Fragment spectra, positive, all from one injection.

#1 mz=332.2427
x=85.0255 y=10,
x=87.9738 y=5,
x=135.0025 y=4,
x=149.0283 y=8,
x=149.0606 y=100 [C9H9O2+],
x=150.0596 y=10,
x=209.1019 y=5,
x=211.9525 y=7,
x=212.0858 y=4,
x=216.0497 y=6,
x=260.0746 y=4,
x=274.0194 y=4,
x=280.9352 y=4,
x=332.2460 y=18 [C17H34NO5+ precursor]
Assignment: Tentative composition C17H34NO5+. This ion alone may not settle the call. (p = 0.60). RT = 218 s

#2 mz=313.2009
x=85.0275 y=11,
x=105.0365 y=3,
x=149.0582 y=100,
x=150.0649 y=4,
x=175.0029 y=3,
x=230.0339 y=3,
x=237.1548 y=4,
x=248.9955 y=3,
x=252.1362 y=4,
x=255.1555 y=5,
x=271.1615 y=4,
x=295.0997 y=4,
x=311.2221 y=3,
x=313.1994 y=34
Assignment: Tentative composition C17H29O5+. This scan alone may not settle the call. RT = 238 s

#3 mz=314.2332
x=85.0280 y=15 [C4H5O2+],
x=105.0337 y=5 [C7H5O+],
x=149.0598 y=100 [C9H9O2+],
x=150.0644 y=5,
x=190.0269 y=2,
x=255.1563 y=12,
x=272.1500 y=4,
x=286.1148 y=2,
x=295.2329 y=3,
x=314.2339 y=31 [C17H32NO4+ precursor]
Assignment: The ion is C17H32NO4+. This scan alone may not settle the call. (p = 0.96). RT = 240 s

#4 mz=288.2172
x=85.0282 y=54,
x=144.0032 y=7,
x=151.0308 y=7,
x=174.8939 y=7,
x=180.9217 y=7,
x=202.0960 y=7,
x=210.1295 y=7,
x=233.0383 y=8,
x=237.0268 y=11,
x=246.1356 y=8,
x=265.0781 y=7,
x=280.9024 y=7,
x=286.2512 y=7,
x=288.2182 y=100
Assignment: The ion is C15H30NO4+. RT = 213 s

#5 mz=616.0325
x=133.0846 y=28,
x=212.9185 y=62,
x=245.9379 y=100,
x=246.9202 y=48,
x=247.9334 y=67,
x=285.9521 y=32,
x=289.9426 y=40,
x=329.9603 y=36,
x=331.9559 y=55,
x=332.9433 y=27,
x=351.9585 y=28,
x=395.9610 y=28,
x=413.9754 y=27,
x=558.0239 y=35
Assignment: Reads as inorganic or metal-containing ion. (p = 0.65). RT = 229 s

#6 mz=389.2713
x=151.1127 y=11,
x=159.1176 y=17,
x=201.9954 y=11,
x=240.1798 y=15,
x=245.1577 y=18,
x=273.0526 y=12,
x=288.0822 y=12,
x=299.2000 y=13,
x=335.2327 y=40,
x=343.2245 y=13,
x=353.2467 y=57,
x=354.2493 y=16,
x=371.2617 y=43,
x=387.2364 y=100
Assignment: The ion is C24H37O4+. This scan alone may not settle the call. Much of the strong signal is not assigned to this ion. RT = 215 s

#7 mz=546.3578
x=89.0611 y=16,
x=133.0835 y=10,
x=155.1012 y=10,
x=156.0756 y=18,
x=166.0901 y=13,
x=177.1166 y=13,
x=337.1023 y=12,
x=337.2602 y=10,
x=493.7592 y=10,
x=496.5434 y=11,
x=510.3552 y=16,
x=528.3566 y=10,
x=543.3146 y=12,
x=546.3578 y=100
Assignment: Tentative composition C30H48N3O6+. This scan alone may not settle the call. RT = 222 s

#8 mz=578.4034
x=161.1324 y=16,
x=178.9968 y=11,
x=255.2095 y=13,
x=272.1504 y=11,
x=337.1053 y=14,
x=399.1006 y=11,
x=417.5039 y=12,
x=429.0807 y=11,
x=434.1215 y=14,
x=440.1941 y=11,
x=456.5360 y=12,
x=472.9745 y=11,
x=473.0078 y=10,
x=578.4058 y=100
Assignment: Tentative composition C33H56NO7+. This scan alone may not settle the call. RT = 208 s

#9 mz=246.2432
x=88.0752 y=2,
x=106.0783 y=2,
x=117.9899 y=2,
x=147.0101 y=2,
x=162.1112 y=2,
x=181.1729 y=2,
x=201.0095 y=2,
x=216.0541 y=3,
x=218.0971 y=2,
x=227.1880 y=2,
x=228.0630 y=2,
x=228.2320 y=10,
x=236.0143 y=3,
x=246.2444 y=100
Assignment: The ion is C14H32NO2+. RT = 235 s

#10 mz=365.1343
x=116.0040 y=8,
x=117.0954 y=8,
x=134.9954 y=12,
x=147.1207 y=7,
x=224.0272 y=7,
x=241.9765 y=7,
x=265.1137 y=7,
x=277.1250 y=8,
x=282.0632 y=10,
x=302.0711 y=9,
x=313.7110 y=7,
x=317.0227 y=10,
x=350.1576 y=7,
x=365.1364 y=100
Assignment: Tentative composition C20H22NaO5+. This ion alone may not settle the call. RT = 207 s

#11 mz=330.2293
x=105.0313 y=10,
x=127.1136 y=17,
x=144.1032 y=11,
x=149.0601 y=100 [C9H9O2+],
x=165.0588 y=4,
x=175.0251 y=5,
x=207.8024 y=4,
x=237.9958 y=4,
x=271.1551 y=4,
x=272.1526 y=7,
x=308.9221 y=5,
x=321.1915 y=5,
x=328.2096 y=5,
x=330.2275 y=41 [C17H32NO5+ precursor]
Assignment: Tentative composition C17H32NO5+. This scan alone may not settle the call. (p = 0.75). RT = 198 s

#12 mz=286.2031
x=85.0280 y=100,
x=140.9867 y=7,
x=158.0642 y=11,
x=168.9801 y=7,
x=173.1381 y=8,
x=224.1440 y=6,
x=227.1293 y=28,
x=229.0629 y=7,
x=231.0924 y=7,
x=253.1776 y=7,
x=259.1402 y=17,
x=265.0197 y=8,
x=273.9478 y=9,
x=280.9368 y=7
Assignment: Neutral losses: C3H9N to 227.1293. Fragments with one fitting formula: 85.0280 C4H5O2+. RT = 187 s

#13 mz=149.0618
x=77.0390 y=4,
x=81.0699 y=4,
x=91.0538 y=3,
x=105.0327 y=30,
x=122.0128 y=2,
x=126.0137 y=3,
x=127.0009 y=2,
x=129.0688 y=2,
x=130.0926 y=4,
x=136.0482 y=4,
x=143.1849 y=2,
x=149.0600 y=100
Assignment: Fragments with one fitting formula: 77.0390 C6H5+. RT = 182 s

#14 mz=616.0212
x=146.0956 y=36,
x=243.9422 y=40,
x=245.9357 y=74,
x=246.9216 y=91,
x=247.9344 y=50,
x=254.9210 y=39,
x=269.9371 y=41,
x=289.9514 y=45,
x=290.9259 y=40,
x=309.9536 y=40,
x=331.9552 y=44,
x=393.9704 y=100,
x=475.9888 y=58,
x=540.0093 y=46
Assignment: Reads as inorganic or metal-containing ion. (p = 0.65). RT = 228 s

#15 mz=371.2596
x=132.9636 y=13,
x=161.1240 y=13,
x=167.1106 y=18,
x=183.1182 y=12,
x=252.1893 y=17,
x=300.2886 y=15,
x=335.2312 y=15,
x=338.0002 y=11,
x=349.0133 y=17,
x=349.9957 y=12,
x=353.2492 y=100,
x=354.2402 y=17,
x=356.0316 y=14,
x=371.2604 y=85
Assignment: Tentative composition C24H35O3+. RT = 215 s

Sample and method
Species: Homo sapiens
Acquired on: impact
Sample metadata: material: feces; time: day 18; clinical group: healthy; extract: ethanol-water (9:1); method: C18 reverse phase, ESI positive, Maxis Impact HD
Title: Malawi Legume Study
